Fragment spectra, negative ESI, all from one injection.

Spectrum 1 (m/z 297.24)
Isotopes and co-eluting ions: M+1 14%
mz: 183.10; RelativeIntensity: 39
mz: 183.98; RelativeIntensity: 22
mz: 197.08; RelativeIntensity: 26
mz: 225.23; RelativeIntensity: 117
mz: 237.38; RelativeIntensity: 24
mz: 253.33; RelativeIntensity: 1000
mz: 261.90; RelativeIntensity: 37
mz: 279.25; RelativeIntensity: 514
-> The ion is C18H33O3-. This scan alone may not settle the call. Retention 99.3 min. Collision energy 35.

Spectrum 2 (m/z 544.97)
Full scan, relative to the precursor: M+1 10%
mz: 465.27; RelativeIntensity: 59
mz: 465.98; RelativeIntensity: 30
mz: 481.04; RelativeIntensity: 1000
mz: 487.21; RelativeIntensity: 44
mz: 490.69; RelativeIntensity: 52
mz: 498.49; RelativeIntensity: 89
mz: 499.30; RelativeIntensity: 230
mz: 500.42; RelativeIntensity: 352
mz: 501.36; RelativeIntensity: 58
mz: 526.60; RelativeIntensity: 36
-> Reads as inorganic or metal-containing ion. This scan alone may not settle the call. Retention 100.9 min. Collision energy 35.

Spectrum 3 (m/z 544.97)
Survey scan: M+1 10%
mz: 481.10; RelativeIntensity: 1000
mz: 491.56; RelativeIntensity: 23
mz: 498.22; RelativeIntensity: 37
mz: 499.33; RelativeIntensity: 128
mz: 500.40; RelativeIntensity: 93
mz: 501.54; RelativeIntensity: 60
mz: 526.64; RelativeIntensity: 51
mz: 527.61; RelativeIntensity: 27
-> Reads as inorganic or metal-containing ion. This scan alone may not settle the call. Retention 100.2 min. Collision energy 35.

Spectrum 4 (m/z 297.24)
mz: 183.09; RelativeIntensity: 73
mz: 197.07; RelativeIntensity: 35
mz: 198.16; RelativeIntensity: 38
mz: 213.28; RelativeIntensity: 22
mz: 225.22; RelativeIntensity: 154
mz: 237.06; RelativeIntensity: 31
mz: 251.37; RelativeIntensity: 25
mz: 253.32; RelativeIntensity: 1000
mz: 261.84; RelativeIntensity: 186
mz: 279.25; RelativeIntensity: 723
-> Ion formula probably C18H33O3-. This scan alone may not settle the call. Retention 98.0 min. Collision energy 35.

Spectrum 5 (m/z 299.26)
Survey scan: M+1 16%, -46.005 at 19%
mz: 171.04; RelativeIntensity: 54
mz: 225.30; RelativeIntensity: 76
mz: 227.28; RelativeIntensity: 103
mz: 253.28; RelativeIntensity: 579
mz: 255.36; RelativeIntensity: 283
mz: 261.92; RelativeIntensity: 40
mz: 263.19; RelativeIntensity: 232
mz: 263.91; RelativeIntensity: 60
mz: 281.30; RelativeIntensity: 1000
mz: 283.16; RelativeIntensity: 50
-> Ion formula probably C18H35O3-. This scan alone may not settle the call. Retention 99.6 min. Collision energy 35.

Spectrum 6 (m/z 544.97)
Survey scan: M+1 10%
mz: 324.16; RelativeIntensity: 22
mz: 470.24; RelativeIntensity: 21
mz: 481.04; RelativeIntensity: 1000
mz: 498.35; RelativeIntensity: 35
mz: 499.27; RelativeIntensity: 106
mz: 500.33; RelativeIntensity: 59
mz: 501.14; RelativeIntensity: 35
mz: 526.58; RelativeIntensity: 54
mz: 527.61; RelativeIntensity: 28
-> Reads as inorganic or metal-containing ion. This scan alone may not settle the call. Retention 100.2 min. Collision energy 35.

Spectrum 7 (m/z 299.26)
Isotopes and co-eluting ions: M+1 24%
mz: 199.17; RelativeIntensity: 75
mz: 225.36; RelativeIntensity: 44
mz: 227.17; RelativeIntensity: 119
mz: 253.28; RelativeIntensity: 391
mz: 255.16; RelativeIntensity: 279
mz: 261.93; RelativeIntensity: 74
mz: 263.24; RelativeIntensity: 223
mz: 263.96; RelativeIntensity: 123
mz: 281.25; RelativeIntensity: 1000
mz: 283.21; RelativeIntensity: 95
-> Ion formula probably C18H35O3-. This scan alone may not settle the call. Retention 97.8 min. Collision energy 35.

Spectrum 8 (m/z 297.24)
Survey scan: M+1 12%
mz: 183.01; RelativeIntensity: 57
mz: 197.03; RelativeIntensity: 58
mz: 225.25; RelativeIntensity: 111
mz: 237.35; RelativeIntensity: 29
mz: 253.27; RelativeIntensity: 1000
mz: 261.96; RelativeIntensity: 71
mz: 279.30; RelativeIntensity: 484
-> Ion formula probably C18H33O3-. This scan alone may not settle the call. Retention 99.9 min. Collision energy 35.

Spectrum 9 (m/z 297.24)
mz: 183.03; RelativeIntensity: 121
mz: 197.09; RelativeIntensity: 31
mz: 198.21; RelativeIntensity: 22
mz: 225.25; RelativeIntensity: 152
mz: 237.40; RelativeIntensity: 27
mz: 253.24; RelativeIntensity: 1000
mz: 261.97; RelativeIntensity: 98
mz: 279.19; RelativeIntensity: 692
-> Ion formula probably C18H33O3-. This scan alone may not settle the call. Retention 98.1 min. Collision energy 35.

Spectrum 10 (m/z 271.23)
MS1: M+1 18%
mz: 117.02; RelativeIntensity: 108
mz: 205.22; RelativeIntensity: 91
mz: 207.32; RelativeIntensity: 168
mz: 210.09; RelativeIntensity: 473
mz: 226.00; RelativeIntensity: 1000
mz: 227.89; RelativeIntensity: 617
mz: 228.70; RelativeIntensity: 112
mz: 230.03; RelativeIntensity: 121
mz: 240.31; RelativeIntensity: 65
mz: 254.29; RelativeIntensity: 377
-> The ion is C16H31O3-. This scan alone may not settle the call. Retention 97.3 min. Collision energy 35.

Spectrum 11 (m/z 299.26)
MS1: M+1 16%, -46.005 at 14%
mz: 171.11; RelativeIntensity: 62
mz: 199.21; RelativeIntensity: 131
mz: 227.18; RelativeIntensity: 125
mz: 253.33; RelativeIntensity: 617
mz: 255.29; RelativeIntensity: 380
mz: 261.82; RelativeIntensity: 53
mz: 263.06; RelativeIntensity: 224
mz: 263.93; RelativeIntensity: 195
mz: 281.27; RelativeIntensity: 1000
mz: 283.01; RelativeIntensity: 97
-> Ion formula probably C18H35O3-. This scan alone may not settle the call. Retention 97.8 min. Collision energy 35.

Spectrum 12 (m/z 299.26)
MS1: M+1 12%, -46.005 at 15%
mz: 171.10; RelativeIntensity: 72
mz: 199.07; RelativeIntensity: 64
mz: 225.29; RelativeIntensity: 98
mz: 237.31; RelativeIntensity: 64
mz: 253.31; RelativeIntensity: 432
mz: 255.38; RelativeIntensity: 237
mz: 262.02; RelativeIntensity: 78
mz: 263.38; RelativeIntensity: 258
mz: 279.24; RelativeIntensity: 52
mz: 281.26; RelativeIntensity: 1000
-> Ion formula probably C18H35O3-. This scan alone may not settle the call. Retention 97.2 min. Collision energy 35.

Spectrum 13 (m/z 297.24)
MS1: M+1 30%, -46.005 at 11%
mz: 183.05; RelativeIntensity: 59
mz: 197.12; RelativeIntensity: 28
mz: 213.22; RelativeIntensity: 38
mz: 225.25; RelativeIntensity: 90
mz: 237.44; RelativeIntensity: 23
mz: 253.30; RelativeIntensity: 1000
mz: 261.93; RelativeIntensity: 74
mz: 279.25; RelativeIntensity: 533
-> The ion is C18H33O3-. This scan alone may not settle the call. Retention 98.6 min. Collision energy 35.

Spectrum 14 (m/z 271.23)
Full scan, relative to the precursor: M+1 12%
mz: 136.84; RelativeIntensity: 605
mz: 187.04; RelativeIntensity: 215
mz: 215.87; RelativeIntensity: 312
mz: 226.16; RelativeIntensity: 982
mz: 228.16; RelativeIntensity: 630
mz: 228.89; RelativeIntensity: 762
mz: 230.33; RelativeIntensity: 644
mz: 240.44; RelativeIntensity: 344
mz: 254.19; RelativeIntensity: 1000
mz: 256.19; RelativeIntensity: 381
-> The ion is C16H31O3-. This scan alone may not settle the call. Retention 97.3 min. Collision energy 35.

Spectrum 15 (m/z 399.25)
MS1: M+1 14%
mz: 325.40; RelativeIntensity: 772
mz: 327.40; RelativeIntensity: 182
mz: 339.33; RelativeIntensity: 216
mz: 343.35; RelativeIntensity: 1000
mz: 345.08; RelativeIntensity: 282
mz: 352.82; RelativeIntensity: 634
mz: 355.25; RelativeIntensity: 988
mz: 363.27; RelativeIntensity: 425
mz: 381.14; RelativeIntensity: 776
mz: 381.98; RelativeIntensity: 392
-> Ion formula probably C25H35O4-. This spectrum alone may not be enough to confirm it. Retention 100.5 min. Collision energy 35.

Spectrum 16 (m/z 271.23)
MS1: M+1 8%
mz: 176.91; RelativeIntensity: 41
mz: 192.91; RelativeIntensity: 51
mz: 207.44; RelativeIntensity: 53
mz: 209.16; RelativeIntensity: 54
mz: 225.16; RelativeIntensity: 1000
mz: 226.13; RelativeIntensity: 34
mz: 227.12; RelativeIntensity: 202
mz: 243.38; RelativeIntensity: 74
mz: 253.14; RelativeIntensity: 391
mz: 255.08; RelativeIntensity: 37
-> Ion formula probably C16H31O3-. This scan alone may not settle the call. Retention 97.8 min. Collision energy 35.

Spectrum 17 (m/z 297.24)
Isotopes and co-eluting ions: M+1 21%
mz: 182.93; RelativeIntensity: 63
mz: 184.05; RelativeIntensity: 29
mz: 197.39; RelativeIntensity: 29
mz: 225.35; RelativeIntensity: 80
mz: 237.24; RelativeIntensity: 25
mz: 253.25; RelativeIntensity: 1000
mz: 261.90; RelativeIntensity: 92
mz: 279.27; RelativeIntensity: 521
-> The ion is C18H33O3-. This scan alone may not settle the call. Retention 98.6 min. Collision energy 35.

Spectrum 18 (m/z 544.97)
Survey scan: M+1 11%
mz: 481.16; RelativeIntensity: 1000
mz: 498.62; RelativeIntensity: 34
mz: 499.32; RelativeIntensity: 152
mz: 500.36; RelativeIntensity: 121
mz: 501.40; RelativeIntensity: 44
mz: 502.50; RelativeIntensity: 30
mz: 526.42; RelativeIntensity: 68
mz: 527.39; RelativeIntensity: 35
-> Reads as inorganic or metal-containing ion. This scan alone may not settle the call. Retention 100.8 min. Collision energy 35.

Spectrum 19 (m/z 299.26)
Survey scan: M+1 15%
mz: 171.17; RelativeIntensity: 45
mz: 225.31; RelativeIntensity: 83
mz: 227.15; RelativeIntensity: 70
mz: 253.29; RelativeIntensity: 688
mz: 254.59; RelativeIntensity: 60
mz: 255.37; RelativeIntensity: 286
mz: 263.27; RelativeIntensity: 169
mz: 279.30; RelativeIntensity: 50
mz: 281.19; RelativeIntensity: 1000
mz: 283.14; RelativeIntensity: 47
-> Ion formula probably C18H35O3-. This scan alone may not settle the call. Retention 99.7 min. Collision energy 35.

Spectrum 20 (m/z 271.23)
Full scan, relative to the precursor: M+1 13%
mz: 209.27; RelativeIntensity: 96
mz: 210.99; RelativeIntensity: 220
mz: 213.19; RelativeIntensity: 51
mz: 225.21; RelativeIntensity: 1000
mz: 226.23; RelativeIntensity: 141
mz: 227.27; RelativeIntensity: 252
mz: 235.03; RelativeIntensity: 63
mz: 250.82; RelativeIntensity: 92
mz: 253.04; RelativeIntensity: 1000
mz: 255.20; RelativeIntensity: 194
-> The ion is C16H31O3-. This scan alone may not settle the call. Retention 97.2 min. Collision energy 35.

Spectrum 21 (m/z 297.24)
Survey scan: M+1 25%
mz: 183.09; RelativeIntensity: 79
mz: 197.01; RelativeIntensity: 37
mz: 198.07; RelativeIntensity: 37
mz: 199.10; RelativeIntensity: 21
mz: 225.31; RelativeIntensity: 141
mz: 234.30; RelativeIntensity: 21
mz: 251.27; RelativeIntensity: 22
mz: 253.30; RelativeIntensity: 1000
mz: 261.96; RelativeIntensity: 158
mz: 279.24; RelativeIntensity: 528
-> The ion is C18H33O3-. This scan alone may not settle the call. Retention 97.4 min. Collision energy 35.

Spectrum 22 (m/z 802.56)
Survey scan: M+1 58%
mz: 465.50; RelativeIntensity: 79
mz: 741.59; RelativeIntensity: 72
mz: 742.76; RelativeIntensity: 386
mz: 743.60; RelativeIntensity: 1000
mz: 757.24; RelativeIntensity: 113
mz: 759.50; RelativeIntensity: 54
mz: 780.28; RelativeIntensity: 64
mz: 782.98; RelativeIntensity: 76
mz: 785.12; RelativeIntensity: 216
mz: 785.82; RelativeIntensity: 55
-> Ion formula probably C43H81NO10P-. This spectrum alone may not be enough to confirm it. Retention 97.3 min. Collision energy 35.

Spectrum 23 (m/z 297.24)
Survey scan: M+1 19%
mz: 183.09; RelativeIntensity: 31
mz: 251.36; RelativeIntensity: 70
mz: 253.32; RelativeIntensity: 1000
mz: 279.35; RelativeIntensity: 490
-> The ion is C18H33O3-. This scan alone may not settle the call. Retention 101.3 min. Collision energy 35.

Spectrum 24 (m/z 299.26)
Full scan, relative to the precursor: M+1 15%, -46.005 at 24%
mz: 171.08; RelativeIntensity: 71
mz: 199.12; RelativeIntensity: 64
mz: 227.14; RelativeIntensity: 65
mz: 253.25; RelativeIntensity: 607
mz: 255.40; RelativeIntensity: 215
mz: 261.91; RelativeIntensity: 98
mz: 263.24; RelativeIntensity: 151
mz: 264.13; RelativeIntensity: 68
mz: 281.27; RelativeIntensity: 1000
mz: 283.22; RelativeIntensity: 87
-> Ion formula probably C18H35O3-. This scan alone may not settle the call. Retention 98.4 min. Collision energy 35.

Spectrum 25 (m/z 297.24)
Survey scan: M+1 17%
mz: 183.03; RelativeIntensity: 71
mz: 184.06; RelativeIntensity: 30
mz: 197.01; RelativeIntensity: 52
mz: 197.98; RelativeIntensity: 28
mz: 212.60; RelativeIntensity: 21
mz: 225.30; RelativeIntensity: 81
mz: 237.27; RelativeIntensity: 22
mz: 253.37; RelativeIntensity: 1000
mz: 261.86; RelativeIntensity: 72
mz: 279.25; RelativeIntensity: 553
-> The ion is C18H33O3-. This scan alone may not settle the call. Retention 99.3 min. Collision energy 35.

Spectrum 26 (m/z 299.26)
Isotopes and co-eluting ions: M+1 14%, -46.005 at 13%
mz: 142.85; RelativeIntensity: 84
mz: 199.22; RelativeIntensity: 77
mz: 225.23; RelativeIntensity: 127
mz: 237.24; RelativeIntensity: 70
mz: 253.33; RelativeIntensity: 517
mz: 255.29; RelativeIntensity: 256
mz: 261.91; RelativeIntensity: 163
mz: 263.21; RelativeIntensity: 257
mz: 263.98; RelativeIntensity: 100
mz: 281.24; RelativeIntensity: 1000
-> Ion formula probably C18H35O3-. This scan alone may not settle the call. Retention 97.2 min. Collision energy 35.

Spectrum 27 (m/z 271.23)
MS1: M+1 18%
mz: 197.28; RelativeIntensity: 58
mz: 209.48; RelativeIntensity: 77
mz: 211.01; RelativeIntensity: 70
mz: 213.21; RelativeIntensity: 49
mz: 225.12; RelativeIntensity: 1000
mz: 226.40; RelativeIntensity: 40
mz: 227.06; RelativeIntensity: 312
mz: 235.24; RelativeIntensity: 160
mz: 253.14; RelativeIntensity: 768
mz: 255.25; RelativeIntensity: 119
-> Ion formula probably C16H31O3-. This spectrum alone may not be enough to confirm it. Retention 97.8 min. Collision energy 35.

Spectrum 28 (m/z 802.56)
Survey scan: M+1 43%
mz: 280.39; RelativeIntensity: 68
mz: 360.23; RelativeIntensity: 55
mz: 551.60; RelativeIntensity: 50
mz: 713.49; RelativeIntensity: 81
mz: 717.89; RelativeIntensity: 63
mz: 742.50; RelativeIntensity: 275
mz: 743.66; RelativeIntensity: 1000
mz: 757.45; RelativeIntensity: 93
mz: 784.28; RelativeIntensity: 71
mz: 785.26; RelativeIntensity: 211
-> Ion formula probably C43H81NO10P-. This spectrum alone may not be enough to confirm it. Retention 97.4 min. Collision energy 35.

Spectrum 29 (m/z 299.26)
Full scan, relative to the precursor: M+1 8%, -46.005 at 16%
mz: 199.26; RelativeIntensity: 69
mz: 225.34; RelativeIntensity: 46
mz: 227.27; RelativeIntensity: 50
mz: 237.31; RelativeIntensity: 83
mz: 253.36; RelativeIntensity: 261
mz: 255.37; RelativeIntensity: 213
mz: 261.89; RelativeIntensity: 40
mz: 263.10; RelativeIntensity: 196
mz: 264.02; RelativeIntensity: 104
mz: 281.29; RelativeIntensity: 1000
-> Ion formula probably C18H35O3-. This scan alone may not settle the call. Retention 98.4 min. Collision energy 35.

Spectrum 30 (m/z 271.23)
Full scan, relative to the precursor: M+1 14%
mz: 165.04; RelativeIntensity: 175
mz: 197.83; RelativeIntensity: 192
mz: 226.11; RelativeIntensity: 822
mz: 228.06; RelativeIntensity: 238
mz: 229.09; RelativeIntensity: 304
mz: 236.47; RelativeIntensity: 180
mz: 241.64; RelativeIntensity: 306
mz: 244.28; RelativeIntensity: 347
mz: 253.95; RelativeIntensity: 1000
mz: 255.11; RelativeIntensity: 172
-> The ion is C16H31O3-. This scan alone may not settle the call. Retention 97.2 min. Collision energy 35.

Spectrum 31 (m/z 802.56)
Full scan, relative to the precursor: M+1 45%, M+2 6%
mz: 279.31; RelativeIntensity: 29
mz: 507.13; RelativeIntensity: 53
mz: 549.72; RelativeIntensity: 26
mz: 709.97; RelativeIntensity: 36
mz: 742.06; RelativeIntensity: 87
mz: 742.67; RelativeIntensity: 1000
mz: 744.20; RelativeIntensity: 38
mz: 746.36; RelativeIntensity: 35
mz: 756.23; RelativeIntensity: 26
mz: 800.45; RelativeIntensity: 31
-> Ion formula probably C43H81NO10P-. This spectrum alone may not be enough to confirm it. Retention 97.7 min. Collision energy 35.

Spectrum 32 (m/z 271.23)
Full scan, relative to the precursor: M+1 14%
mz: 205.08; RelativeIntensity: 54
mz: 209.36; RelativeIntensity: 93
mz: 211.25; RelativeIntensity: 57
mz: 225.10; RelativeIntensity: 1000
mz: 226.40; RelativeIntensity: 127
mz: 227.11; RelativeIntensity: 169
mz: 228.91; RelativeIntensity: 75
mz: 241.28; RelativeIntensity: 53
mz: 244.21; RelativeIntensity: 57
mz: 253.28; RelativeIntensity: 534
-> Ion formula probably C16H31O3-. This scan alone may not settle the call. Retention 97.1 min. Collision energy 35.

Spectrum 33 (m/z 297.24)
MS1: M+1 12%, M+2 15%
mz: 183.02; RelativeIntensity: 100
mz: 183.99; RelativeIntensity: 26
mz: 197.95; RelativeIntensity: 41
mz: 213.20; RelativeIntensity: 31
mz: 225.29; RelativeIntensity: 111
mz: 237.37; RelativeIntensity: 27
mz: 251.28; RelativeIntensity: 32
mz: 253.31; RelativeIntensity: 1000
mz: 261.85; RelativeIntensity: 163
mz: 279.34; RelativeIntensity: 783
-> The ion is C18H33O3-. This scan alone may not settle the call. Retention 97.4 min. Collision energy 35.

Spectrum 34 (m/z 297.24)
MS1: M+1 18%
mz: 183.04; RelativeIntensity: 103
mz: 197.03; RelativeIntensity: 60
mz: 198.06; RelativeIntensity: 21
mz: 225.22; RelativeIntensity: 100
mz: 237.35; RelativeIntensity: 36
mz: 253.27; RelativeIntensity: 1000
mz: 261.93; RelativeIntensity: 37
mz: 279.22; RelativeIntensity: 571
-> Ion formula probably C18H33O3-. This scan alone may not settle the call. Retention 99.9 min. Collision energy 35.

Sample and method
Acquired on: LTQ-FT (Thermo Fisher Scientific)
Run details: blank or medium control
Project: LC-MS analysis of parsley
